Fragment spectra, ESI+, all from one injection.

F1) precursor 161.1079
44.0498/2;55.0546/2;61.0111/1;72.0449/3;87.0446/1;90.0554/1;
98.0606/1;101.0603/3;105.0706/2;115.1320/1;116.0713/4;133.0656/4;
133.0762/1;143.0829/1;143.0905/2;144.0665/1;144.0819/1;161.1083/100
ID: Neutral losses: NH3 to 144.0819, C2H4 to 133.0762. Tentative composition C10H13N2+. This scan alone may not settle the call. CE 20.

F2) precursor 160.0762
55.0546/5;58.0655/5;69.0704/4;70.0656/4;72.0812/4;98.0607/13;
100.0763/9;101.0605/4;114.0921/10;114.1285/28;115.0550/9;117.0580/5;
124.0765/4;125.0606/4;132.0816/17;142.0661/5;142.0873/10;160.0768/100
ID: Neutral losses: H2O to 142.0661, CO to 132.0816, CH3NO to 115.0550. Likely formula C10H9NO ([M+H]+, ion C10H10NO+). CE 50.

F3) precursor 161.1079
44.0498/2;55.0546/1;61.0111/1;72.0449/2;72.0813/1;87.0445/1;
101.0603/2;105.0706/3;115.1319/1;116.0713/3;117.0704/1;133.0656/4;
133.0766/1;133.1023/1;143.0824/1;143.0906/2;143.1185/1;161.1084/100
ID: Neutral losses: C2H4 to 133.0766. Tentative composition C10H13N2+. This scan alone may not settle the call. CE 20.

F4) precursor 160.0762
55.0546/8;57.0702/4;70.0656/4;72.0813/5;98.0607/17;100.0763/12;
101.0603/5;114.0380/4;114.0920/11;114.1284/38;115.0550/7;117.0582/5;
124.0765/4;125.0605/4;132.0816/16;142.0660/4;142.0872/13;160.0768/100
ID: Neutral losses: H2O to 142.0660, CO to 132.0816, CH3NO to 115.0550. Likely formula C10H9NO ([M+H]+, ion C10H10NO+). CE 50.

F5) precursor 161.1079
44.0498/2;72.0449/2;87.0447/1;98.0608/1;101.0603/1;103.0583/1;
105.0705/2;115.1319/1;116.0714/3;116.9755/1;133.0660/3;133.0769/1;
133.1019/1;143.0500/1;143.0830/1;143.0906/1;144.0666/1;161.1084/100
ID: Neutral losses: C2H4 to 133.0769. The ion is C10H13N2+. This scan alone may not settle the call. CE 20.

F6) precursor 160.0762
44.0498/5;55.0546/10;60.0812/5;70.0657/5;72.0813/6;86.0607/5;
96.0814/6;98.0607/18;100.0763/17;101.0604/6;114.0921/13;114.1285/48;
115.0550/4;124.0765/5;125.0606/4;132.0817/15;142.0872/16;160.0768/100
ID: Neutral losses: CO to 132.0817. Likely formula C10H9NO ([M+H]+, ion C10H10NO+). CE 50.

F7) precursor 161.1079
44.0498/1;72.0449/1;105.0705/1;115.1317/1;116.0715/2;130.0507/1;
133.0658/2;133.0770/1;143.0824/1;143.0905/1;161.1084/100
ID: Neutral losses: C2H4 to 133.0770. Tentative composition C10H13N2+. This scan alone may not settle the call. CE 20.

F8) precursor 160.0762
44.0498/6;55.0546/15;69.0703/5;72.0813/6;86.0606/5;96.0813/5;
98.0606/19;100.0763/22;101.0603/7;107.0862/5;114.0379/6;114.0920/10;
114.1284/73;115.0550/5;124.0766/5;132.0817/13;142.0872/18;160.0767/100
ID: Neutral losses: CO to 132.0817. Likely formula C10H9NO ([M+H]+, ion C10H10NO+). CE 50.

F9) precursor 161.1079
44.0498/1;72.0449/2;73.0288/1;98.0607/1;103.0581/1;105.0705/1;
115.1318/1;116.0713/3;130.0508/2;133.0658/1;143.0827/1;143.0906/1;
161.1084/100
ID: The ion is C10H13N2+. This scan alone may not settle the call. CE 20.

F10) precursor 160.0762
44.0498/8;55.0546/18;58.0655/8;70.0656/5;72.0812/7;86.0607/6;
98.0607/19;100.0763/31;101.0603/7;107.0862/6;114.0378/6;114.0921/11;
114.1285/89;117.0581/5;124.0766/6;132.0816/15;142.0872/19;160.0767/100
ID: Neutral losses: CO to 132.0816. Likely formula C10H9NO ([M+H]+, ion C10H10NO+). CE 50.

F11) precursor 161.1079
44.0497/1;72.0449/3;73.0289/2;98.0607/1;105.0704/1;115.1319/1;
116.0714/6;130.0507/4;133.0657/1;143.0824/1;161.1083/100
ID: The ion is C10H13N2+. This scan alone may not settle the call. CE 20.

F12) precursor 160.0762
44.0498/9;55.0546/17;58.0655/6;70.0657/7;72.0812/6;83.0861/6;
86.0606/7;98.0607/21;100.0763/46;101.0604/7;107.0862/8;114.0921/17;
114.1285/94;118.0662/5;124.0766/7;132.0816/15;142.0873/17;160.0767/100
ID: Neutral losses: CO to 132.0816. Likely formula C10H9NO ([M+H]+, ion C10H10NO+). CE 50.

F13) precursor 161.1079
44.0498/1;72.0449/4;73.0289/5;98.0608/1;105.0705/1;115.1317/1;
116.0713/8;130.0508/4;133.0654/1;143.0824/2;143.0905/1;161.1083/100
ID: The ion is C10H13N2+. This scan alone may not settle the call. CE 20.

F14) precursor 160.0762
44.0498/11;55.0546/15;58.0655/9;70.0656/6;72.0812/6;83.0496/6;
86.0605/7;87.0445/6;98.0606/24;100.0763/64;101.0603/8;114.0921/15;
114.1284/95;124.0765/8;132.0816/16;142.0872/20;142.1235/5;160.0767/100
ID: Neutral losses: CO to 132.0816. The ion is C10H10NO+. CE 50.

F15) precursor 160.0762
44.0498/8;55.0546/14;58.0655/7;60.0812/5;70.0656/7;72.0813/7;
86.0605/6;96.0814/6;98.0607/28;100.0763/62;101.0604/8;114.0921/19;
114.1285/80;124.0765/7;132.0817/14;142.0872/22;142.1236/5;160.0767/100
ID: Neutral losses: CO to 132.0817. The ion is C10H10NO+. CE 50.

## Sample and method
Mass spectrometer: Thermo Orbitrap Exploris 480
Preparation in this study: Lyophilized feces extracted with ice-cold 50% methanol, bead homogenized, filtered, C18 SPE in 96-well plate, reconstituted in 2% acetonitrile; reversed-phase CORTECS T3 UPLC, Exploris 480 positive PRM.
Clinical group: ME/CFS patient
Material: feces
Extract: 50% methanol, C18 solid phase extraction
Sample: condition: MECFS; sample source: Fecal sample
Title: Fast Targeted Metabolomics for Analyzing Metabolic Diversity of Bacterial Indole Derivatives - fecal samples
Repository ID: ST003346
